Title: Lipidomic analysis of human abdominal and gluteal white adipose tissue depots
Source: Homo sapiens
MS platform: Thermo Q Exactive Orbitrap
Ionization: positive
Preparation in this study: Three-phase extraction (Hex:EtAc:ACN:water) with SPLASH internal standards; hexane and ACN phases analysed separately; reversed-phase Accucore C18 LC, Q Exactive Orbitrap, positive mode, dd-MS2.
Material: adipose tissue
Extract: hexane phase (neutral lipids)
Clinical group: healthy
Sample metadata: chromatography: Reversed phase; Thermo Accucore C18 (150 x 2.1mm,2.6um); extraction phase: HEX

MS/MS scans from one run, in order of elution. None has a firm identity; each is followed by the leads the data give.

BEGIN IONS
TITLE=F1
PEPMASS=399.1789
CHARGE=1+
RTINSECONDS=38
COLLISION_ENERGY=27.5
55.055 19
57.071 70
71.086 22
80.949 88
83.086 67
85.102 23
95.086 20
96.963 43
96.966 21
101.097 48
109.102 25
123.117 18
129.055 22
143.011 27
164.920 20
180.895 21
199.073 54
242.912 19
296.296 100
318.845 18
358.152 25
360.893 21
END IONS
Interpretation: The ion is C18H32KO7+. This ion alone may not settle the call.

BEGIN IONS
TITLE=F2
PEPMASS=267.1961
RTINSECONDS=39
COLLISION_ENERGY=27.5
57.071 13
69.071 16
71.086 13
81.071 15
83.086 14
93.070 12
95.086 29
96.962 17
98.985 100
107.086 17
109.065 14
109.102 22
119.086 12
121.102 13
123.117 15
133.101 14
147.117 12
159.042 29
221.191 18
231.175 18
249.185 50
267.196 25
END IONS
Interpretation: The ion is C16H27O3+. Confidence 0.96.
Annotated peaks: 267.196: C16H27O3+ precursor; 249.185: C16H25O2+ (H2O lost); 231.175: C16H23O+ (2 H2O lost); 221.191: C15H25O+ (CH2O2 lost); 147.117: C11H15+; 133.101: C10H13+; 119.086: C9H11+; 109.102: C8H13+; 109.065: C7H9O+; 107.086: C8H11+; 95.086: C7H11+; 93.070: C7H9+; 83.086: C6H11+; 81.071: C6H9+; 71.086: C5H11+; 69.071: C5H9+; 57.071: C4H9+

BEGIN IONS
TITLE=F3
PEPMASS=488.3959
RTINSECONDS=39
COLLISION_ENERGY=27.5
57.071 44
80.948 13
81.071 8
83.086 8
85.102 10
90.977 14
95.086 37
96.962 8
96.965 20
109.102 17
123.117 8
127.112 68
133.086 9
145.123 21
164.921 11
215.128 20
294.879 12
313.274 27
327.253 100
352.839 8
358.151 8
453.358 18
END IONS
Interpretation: Ion formula probably C27H54NO6+.
Annotated peaks: 327.253: C19H35O4+; 313.274: C19H37O3+; 215.128: C11H19O4+; 145.123: C8H17O2+; 127.112: C8H15O+; 109.102: C8H13+; 95.086: C7H11+; 85.102: C6H13+; 83.086: C6H11+; 81.071: C6H9+; 57.071: C4H9+

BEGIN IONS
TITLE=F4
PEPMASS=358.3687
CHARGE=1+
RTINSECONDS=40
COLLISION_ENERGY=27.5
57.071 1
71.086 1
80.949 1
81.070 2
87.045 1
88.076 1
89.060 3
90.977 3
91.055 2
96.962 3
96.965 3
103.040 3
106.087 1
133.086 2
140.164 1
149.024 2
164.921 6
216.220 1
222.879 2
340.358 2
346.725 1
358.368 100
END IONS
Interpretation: The ion is C22H48NO2+. A better scan would help confirm this. The spectrum may be mixed.

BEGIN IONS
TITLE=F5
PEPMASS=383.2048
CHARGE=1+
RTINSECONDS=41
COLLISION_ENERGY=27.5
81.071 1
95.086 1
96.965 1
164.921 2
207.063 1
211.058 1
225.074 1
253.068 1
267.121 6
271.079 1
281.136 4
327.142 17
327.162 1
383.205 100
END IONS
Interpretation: Likely Tributyl citrate, CCCCOC(=O)CC(O)(CC(=O)OCCCC)C(=O)OCCCC (C18H32O7, [M+Na]+). Class: Carboxylic acids and derivatives. Confidence 0.88.
Annotated peaks: 383.205: C18H32NaO7+ precursor; 327.142: C14H24NaO7+ (C4H8 lost); 271.079: C10H16NaO7+; 267.121: C12H20NaO5+; 225.074: C9H14NaO5+; 207.063: C9H12NaO4+; 95.086: C7H11+; 81.071: C6H9+
Structure candidates for C18H32O7 [M+Na]+, most likely first: Tributyl citrate, CCCCOC(=O)CC(O)(CC(=O)OCCCC)C(=O)OCCCC: 0.88; tris(2-methylpropyl) 2-hydroxypropane-1,2,3-tricarboxylate, CC(C)COC(=O)CC(O)(CC(=O)OCC(C)C)C(=O)OCC(C)C: 0.06; none of these: 0.06

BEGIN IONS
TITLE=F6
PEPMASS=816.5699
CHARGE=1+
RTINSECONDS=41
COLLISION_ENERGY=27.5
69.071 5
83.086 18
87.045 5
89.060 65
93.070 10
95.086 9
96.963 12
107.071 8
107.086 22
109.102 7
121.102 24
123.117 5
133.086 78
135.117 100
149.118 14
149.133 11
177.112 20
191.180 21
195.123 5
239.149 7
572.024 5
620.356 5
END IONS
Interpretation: Ion formula probably C40H82NO15+. The call may need more than this one scan. Confidence 0.83.
Annotated peaks: 195.123: C8H19O5+; 191.180: C14H23+; 177.112: C8H17O4+; 133.086: C6H13O3+; 109.102: C8H13+; 107.086: C8H11+; 107.071: C4H11O3+; 95.086: C7H11+; 93.070: C7H9+; 89.060: C4H9O2+; 87.045: C4H7O2+; 83.086: C6H11+; 69.071: C5H9+
Structure candidates for C40H78O15 [M+NH4]+, most likely first: CCCCCCCC(=O)OCCOCCOCCOCCOCCOCCOCCOCCOCCOCCOCCOCCOC(=O)CCCCCCC: 0.31; CCCCCCCCCC(=O)OCCOCCOCCOCCOCCOCCOCCOCCOCCOCCOCCOCCOC(=O)CCCCC: 0.08; CCCCC(CC)C(=O)OCCOCCOCCOCCOCCOCCOCCOCCOCCOCCOCCOCCOC(=O)C(CC)CCCC: 0.08; CCCCCCCC(=O)OCCOCCOCCOCCOCCOCCOCCOCCOCCOCCOCCOCCOC(=O)C(CC)CCCC: 0.06; none of these: 0.47

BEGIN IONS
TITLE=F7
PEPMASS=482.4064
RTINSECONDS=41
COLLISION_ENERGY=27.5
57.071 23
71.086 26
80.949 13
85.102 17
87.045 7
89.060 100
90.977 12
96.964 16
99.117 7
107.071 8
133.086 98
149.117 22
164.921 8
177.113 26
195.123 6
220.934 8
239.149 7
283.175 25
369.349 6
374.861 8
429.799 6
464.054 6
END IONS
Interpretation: C25H56NO7+; most likely C25H52O7 as [M+NH4]+. No structure assigned. Confidence 0.89.
Annotated peaks: 195.123: C8H19O5+; 107.071: C4H11O3+; 99.117: C7H15+; 87.045: C4H7O2+; 85.102: C6H13+; 71.086: C5H11+; 57.071: C4H9+
Structure candidates for C25H52O7 [M+NH4]+, most likely first: CCCCCCCCCCCCCOCCOCCOCCOCCOCCOCCO: 0.23; CCCCCCCCCCCC(C)OCCOCCOCCOCCOCCOCCO (in silico): 0.06; none of these: 0.71

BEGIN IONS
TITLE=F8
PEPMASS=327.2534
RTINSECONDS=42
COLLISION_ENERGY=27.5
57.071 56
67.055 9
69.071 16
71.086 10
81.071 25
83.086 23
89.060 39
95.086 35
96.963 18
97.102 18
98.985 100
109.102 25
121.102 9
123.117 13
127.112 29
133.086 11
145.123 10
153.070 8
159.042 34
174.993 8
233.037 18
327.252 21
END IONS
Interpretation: Ion formula probably C19H35O4+. Possibly formed in the source. Confidence 0.76. The spectrum may be mixed.
Annotated peaks: 327.252: C19H35O4+ precursor; 145.123: C8H17O2+; 127.112: C8H15O+; 109.102: C8H13+; 97.102: C7H13+; 95.086: C7H11+; 83.086: C6H11+; 81.071: C6H9+; 71.086: C5H11+; 69.071: C5H9+; 67.055: C5H7+; 57.071: C4H9+

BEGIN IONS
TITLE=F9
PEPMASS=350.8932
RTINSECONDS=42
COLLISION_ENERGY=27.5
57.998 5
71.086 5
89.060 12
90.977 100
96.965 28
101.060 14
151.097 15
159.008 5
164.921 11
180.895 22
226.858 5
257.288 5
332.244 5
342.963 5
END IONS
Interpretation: Likely inorganic or metal-containing ion. Confidence 0.80.

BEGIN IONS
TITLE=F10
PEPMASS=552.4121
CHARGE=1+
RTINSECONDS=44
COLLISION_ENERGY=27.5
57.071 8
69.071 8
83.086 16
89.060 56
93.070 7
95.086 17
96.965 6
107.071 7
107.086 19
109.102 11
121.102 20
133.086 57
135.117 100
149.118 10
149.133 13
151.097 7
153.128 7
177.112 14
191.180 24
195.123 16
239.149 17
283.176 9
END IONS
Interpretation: Ion formula probably C28H58NO9+. Confidence 0.64.
Annotated peaks: 283.176: C12H27O7+; 239.149: C10H23O6+; 195.123: C8H19O5+; 191.180: C14H23+; 177.112: C8H17O4+; 153.128: C10H17O+; 151.097: C6H15O4+; 133.086: C6H13O3+; 109.102: C8H13+; 107.086: C8H11+; 107.071: C4H11O3+; 95.086: C7H11+; 93.070: C7H9+; 89.060: C4H9O2+; 83.086: C6H11+; 69.071: C5H9+; 57.071: C4H9+

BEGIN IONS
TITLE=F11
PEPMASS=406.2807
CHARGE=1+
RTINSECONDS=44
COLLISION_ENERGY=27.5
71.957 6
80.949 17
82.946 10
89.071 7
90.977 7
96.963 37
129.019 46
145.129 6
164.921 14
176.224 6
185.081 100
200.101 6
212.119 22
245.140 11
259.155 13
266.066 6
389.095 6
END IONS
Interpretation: C20H40NO7+; most likely C20H36O7 as [M+NH4]+. No structure assigned. A better scan would help confirm this. Confidence 0.89.
Annotated peaks: 259.155: C13H23O5+; 245.140: C12H21O5+; 185.081: C9H13O4+; 129.019: C5H5O4+
Structure candidates for C20H36O7 [M+NH4]+, most likely first: CCCCCCOC(=O)C(O)(CC(=O)OCCCC)CC(=O)OCCCC: 0.16; CCCCCCOC(=O)CC(O)(CC(=O)OCCCC)C(=O)OCCCC (in silico): 0.09; none of these: 0.75

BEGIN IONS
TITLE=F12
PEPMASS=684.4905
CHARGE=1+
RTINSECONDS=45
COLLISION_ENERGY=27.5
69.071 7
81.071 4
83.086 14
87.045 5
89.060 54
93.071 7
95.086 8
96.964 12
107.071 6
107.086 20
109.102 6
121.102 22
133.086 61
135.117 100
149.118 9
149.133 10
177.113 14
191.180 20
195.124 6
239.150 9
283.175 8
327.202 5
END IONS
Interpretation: C34H70NO12+; most likely C34H66O12 as [M+NH4]+. No structure assigned. Confidence 0.70.
Annotated peaks: 327.202: C14H31O8+; 239.150: C10H23O6+; 195.124: C8H19O5+; 191.180: C14H23+; 177.113: C8H17O4+; 133.086: C6H13O3+; 109.102: C8H13+; 107.086: C8H11+; 107.071: C4H11O3+; 95.086: C7H11+; 93.071: C7H9+; 89.060: C4H9O2+; 87.045: C4H7O2+; 83.086: C6H11+; 81.071: C6H9+; 69.071: C5H9+
Structure candidates for C34H66O12 [M+NH4]+, most likely first: CC(C)CC(C)(C#CC(C)(CC(C)C)OCCOCCOCCOCCOCCO)OCCOCCOCCOCCOCCO: 0.35; none of these: 0.65

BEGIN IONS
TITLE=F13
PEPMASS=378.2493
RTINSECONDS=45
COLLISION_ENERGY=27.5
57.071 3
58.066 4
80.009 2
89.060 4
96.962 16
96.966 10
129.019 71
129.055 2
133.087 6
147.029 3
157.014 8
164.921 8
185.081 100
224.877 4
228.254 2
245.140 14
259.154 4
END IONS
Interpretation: Likely Tributyl citrate, CCCCOC(=O)CC(O)(CC(=O)OCCCC)C(=O)OCCCC (C18H32O7, [M+NH4]+). Confidence 0.72.
Annotated peaks: 245.140: C12H21O5+ (*C(O)(CC(=O)OCCCC)C(=O)OCCCC); 185.081: C9H13O4+; 157.014: C6H5O5+; 133.087: C6H13O3+; 129.019: C5H5O4+; 89.060: C4H9O2+
Structure candidates for C18H32O7 [M+NH4]+, most likely first: Tributyl citrate, CCCCOC(=O)CC(O)(CC(=O)OCCCC)C(=O)OCCCC: 0.72; tris(2-methylpropyl) 2-hydroxypropane-1,2,3-tricarboxylate, CC(C)COC(=O)CC(O)(CC(=O)OCC(C)C)C(=O)OCC(C)C: 0.05; dibutyl 2-(1-butylperoxyethenyl)-2-hydroxybutanedioate, C=C(OOCCCC)C(O)(CC(=O)OCCCC)C(=O)OCCCC: 0.03; none of these: 0.20

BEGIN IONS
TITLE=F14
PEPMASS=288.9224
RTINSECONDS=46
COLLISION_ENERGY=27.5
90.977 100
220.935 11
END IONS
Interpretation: Likely inorganic or metal-containing ion. A better scan would help confirm this. Confidence 0.78.

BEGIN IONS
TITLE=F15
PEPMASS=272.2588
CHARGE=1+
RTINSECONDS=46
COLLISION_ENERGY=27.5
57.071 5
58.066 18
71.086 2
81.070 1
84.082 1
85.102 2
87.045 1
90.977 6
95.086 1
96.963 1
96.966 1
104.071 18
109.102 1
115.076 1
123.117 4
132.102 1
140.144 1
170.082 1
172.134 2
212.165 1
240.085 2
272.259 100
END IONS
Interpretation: [M+H]+ of C16H33NO2; a weak lead is 2-(Dodecyldimethylammonio)acetate, CCCCCCCCCCCC[N+](C)(C)CC(=O)[O-] or something close to it. Confidence 0.69.
Annotated peaks: 272.259: C16H34NO2+ precursor; 172.134: C9H18NO2+; 140.144: C9H18N+; 132.102: C6H14NO2+; 115.076: C6H11O2+; 109.102: C8H13+; 104.071: C4H10NO2+; 87.045: C4H7O2+; 85.102: C6H13+; 84.082: C5H10N+; 81.070: C6H9+; 71.086: C5H11+; 58.066: C3H8N+; 57.071: C4H9+
Structure candidates for C16H33NO2 [M+H]+, most likely first: 2-(Dodecyldimethylammonio)acetate, CCCCCCCCCCCC[N+](C)(C)CC(=O)[O-]: 0.69; none of these: 0.31

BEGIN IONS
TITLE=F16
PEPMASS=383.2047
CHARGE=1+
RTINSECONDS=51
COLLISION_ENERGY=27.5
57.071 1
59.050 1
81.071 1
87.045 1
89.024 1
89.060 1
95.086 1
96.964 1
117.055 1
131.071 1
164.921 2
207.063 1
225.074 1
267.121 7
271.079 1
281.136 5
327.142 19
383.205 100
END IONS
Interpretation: Likely Tributyl citrate, CCCCOC(=O)CC(O)(CC(=O)OCCCC)C(=O)OCCCC (C18H32O7, [M+Na]+). Confidence 0.87.
Annotated peaks: 383.205: C18H32NaO7+ precursor; 327.142: C14H24NaO7+ (C4H8 lost); 281.136: C13H22NaO5+; 267.121: C12H20NaO5+; 225.074: C9H14NaO5+; 207.063: C9H12NaO4+; 131.071: C6H11O3+; 117.055: C5H9O3+; 95.086: C7H11+; 89.024: C3H5O3+; 87.045: C4H7O2+
Structure candidates for C18H32O7 [M+Na]+, most likely first: Tributyl citrate, CCCCOC(=O)CC(O)(CC(=O)OCCCC)C(=O)OCCCC: 0.87; tris(2-methylpropyl) 2-hydroxypropane-1,2,3-tricarboxylate, CC(C)COC(=O)CC(O)(CC(=O)OCC(C)C)C(=O)OCC(C)C: 0.06; none of these: 0.07

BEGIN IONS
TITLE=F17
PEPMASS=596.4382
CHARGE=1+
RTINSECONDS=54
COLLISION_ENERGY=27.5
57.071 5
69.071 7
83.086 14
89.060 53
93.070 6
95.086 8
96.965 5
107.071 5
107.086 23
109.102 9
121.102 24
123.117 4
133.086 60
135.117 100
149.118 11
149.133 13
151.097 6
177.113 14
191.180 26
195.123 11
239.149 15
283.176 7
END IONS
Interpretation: Ion formula probably C30H62NO10+. Confidence 0.52.
Annotated peaks: 283.176: C12H27O7+; 239.149: C10H23O6+; 195.123: C8H19O5+; 191.180: C14H23+; 177.113: C8H17O4+; 151.097: C6H15O4+; 133.086: C6H13O3+; 109.102: C8H13+; 107.086: C8H11+; 107.071: C4H11O3+; 95.086: C7H11+; 93.070: C7H9+; 89.060: C4H9O2+; 83.086: C6H11+; 69.071: C5H9+; 57.071: C4H9+

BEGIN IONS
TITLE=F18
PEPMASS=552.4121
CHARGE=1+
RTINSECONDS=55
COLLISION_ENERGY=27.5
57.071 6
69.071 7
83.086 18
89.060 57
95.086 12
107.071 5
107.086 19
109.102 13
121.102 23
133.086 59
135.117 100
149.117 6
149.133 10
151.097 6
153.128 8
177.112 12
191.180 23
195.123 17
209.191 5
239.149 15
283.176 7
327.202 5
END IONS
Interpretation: Ion formula probably C28H58NO9+. Confidence 0.64.
Annotated peaks: 327.202: C14H31O8+; 283.176: C12H27O7+; 239.149: C10H23O6+; 209.191: C14H25O+; 195.123: C8H19O5+; 191.180: C14H23+; 177.112: C8H17O4+; 153.128: C10H17O+; 151.097: C6H15O4+; 133.086: C6H13O3+; 109.102: C8H13+; 107.086: C8H11+; 107.071: C4H11O3+; 95.086: C7H11+; 89.060: C4H9O2+; 83.086: C6H11+; 69.071: C5H9+; 57.071: C4H9+

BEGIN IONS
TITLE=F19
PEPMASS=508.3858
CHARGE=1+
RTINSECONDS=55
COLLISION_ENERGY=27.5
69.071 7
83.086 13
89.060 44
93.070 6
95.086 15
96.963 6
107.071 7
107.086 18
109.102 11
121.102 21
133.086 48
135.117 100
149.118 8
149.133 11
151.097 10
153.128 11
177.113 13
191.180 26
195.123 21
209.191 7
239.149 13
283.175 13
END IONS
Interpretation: C26H54NO8+; most likely C26H50O8 as [M+NH4]+. No structure assigned. Confidence 0.78.
Annotated peaks: 239.149: C10H23O6+; 209.191: C14H25O+; 195.123: C8H19O5+; 191.180: C14H23+; 177.113: C8H17O4+; 153.128: C10H17O+; 151.097: C6H15O4+; 133.086: C6H13O3+; 109.102: C8H13+; 107.086: C8H11+; 107.071: C4H11O3+; 95.086: C7H11+; 93.070: C7H9+; 89.060: C4H9O2+; 83.086: C6H11+; 69.071: C5H9+

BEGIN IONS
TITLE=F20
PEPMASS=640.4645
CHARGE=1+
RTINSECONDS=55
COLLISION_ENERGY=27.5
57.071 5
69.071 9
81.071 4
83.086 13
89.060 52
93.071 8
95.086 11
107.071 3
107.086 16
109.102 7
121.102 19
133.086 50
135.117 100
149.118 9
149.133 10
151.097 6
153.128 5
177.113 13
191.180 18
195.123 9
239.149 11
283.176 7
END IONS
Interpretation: Ion formula probably C32H66NO11+. The call may need more than this one scan. Confidence 0.79.
Annotated peaks: 283.176: C12H27O7+; 239.149: C10H23O6+; 195.123: C8H19O5+; 191.180: C14H23+; 177.113: C8H17O4+; 153.128: C10H17O+; 151.097: C6H15O4+; 133.086: C6H13O3+; 109.102: C8H13+; 107.086: C8H11+; 95.086: C7H11+; 93.071: C7H9+; 89.060: C4H9O2+; 83.086: C6H11+; 69.071: C5H9+; 57.071: C4H9+

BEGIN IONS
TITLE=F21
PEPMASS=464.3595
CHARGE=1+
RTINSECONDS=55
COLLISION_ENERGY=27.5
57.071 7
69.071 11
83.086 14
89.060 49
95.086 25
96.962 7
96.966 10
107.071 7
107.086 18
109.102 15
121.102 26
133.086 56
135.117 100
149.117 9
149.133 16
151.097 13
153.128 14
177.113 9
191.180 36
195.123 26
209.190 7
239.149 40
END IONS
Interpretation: Ion formula probably C24H50NO7+. The call may need more than this one scan. Confidence 0.81.
Annotated peaks: 239.149: C10H23O6+; 209.190: C14H25O+; 195.123: C8H19O5+; 191.180: C14H23+; 153.128: C10H17O+; 151.097: C6H15O4+; 109.102: C8H13+; 107.086: C8H11+; 107.071: C4H11O3+; 95.086: C7H11+; 83.086: C6H11+; 69.071: C5H9+; 57.071: C4H9+
Structure candidates for C24H46O7 [M+NH4]+, most likely first: Tetraethylene glycol di(2-ethylhexanoate), CCCCC(CC)C(=O)OCCOCCOCCOCCOC(=O)C(CC)CCCC: 0.48; 2-[2-[2-(2-octanoyloxyethoxy)ethoxy]ethoxy]ethyl octanoate, CCCCCCCC(=O)OCCOCCOCCOCCOC(=O)CCCCCCC: 0.03; none of these: 0.49

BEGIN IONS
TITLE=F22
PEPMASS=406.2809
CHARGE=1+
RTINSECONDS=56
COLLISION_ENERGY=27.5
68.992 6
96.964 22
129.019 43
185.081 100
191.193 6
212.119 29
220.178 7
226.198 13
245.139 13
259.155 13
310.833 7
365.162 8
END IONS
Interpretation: [M+NH4]+ of C20H36O7; a weak lead is CCCCCCOC(=O)C(O)(CC(=O)OCCCC)CC(=O)OCCCC or something close to it. Class: Carboxylic acids and derivatives. Confidence 0.52.
Annotated peaks: 259.155: C13H23O5+; 245.139: C12H21O5+; 185.081: C9H13O4+; 129.019: C5H5O4+
Structure candidates for C20H36O7 [M+NH4]+, most likely first: CCCCCCOC(=O)C(O)(CC(=O)OCCCC)CC(=O)OCCCC: 0.41; CCCCCCOC(=O)CC(O)(CC(=O)OCCCC)C(=O)OCCCC (in silico): 0.07; none of these: 0.52
